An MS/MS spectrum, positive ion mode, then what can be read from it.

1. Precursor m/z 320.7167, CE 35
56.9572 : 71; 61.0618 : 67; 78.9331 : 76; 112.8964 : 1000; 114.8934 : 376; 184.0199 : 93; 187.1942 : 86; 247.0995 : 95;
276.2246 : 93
Reads as inorganic or metal-containing ion. Estimated probability 0.80. Eluted at 36 s.

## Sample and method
Organism: Vibrio cholerae
Instrument: Thermo Fusion Orbitrap
Run details: strain: N16961 background; material: bacterial cells; method: hilic pos; sample source: Bacterial origin; factor: mutanat
Dataset: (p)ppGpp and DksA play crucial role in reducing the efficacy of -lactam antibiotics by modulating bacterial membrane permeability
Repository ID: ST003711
